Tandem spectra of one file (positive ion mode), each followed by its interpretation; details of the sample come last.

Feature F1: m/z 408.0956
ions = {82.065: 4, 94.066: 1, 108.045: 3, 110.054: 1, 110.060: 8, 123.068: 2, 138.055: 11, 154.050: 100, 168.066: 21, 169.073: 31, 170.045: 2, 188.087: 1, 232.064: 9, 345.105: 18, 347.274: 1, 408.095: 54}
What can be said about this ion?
Ion formula probably C15H22NO10S+. Confidence 0.68. Elutes at 4.7 min.
Peaks: 110.060 C6H8NO+; 138.055 C7H8NO2+; 154.050 C7H8NO3+; 168.066 C8H10NO3+; 169.073 C8H11NO3+•; 232.064 C9H14NO4S+ loss of C6H8O6; 408.095 C15H22NO10S+ precursor

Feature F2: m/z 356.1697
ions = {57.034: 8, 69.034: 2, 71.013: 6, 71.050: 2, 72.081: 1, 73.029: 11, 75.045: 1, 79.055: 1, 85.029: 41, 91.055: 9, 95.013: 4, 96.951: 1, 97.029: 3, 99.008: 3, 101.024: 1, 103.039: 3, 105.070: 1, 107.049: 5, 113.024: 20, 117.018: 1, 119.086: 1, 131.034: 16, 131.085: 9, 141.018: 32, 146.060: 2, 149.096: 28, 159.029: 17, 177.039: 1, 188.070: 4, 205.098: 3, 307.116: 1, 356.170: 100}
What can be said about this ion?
C17H26NO7+; most likely C17H22O7 as [M+NH4]+. No structure assigned. Confidence 0.80. Elutes at 4.9 min.
Peaks: 57.034 C3H5O+; 69.034 C4H5O+; 71.013 C3H3O2+; 71.050 C4H7O+; 73.029 C3H5O2+; 85.029 C4H5O2+; 91.055 C7H7+; 95.013 C5H3O2+; 97.029 C5H5O2+; 99.008 C4H3O3+; 103.039 C4H7O3+; 107.049 C7H7O+; 113.024 C5H5O3+; 131.034 C5H7O4+; 131.085 C10H11+; 141.018 C6H5O4+; 149.096 C10H13O+; 159.029 C6H7O5+ loss of C11H19NO2; 188.070 C11H10NO2+ loss of C6H16O5; 356.170 C17H26NO7+ precursor

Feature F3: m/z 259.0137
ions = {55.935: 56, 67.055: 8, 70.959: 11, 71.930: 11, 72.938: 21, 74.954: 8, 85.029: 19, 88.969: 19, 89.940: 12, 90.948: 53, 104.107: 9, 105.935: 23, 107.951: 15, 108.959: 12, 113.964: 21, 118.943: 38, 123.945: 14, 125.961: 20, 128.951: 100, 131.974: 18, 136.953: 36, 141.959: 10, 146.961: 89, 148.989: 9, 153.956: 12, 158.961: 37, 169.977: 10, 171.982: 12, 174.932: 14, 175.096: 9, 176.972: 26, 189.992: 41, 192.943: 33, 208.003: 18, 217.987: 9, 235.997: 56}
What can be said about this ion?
Reads as inorganic or metal-containing ion. Confidence 0.80. Elutes at 5.0 min.

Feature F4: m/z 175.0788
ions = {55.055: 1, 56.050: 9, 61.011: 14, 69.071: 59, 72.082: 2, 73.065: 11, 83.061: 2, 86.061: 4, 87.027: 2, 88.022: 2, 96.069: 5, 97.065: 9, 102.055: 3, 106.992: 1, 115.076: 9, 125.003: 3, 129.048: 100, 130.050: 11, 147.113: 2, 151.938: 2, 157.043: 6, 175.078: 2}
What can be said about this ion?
Ion formula C8H15O2S+; adduct and structure open. This ion alone may not settle the call. Much of the strong signal is not assigned to this ion. Elutes at 5.0 min.

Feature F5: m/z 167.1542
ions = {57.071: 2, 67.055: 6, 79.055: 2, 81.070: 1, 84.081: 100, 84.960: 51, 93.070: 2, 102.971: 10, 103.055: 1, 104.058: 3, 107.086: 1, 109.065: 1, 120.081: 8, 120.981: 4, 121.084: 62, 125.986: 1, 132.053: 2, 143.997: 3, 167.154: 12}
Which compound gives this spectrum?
Ion formula C10H19N2+; adduct and structure open. Much of the strong signal is not assigned to this ion. Elutes at 5.0 min.

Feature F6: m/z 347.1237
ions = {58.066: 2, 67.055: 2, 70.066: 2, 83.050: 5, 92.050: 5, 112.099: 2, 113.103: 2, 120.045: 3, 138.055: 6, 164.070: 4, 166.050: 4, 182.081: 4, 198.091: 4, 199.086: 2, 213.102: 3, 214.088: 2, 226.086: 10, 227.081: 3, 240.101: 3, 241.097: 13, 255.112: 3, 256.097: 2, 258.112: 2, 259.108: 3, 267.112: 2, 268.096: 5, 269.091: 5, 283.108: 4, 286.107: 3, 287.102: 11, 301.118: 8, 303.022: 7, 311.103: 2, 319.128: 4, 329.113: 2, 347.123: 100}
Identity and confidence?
C17H19N2O6+; most likely C17H18N2O6 as [M+H]+. No structure assigned. Confidence 0.79. Elutes at 5.1 min.
Peaks: 58.066 C3H8N+; 67.055 C5H7+; 70.066 C4H8N+; 83.050 C5H7O+; 92.050 C6H6N+; 120.045 C7H6NO+; 138.055 C7H8NO2+; 164.070 C9H10NO2+ loss of C8H9NO4; 166.050 C8H8NO3+ loss of C9H11NO3; 182.081 C9H12NO3+ loss of C8H7NO3; 198.091 C13H12NO+ loss of C4H7NO5; 213.102 C13H13N2O+ loss of C4H6O5; 214.088 C13H12NO2+ loss of C4H7NO4; 226.086 C14H12NO2+ loss of C3H7NO4; 227.081 C13H11N2O2+ loss of C4H8O4; 256.097 C15H14NO3+ loss of C2H5NO3; 259.108 C14H15N2O3+ loss of C3H4O3; 267.112 C13H17NO5+•; 269.091 C12H15NO6+•; 283.108 C16H15N2O3+ loss of CH2O2 + H2O; 301.118 C16H17N2O4+ loss of CH2O2; 311.103 C17H15N2O4+ loss of 2 H2O; 347.123 C17H19N2O6+ precursor

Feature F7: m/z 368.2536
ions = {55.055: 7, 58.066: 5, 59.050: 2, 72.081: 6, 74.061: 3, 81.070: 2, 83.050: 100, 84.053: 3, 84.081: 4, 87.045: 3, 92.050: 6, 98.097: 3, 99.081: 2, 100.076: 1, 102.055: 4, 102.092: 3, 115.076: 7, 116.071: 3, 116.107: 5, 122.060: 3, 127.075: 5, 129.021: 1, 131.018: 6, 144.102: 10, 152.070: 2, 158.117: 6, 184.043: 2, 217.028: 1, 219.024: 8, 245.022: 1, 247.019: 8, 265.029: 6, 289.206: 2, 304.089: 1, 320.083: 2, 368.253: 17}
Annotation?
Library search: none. Candidate ion formulas, none certain: C19H34N3O4+, score 0.12. Low-mass fragments fit 116.107 C6H14NO+, 115.076 C6H11O2+, 92.050 C6H6N+, 83.050 C5H7O+, 72.081 C4H10N+. Elutes at 5.1 min.

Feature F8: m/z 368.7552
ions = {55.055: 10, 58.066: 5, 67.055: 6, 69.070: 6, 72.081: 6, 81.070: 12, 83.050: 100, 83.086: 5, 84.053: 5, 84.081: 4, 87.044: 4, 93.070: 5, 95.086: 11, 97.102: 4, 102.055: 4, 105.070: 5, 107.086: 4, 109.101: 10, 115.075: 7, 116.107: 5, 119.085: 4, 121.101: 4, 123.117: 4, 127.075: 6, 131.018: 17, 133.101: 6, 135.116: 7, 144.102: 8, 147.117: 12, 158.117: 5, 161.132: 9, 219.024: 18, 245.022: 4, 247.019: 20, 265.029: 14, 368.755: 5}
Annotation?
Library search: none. Formula: undetermined. Low-mass fragments fit 144.102 C7H14NO2+, 133.101 C10H13+, 115.075 C6H11O2+, 109.101 C8H13+, 105.070 C8H9+, 95.086 C7H11+, 83.050 C5H7O+, 81.070 C6H9+, 72.081 C4H10N+, 69.070 C5H9+, 67.055 C5H7+. Elutes at 5.2 min.

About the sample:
Organism or sample type: Homo sapiens
Study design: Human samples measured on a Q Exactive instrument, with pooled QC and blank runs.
Method: Q Exactive
Study: data grenoble-08-06-2020-blabla
Accession: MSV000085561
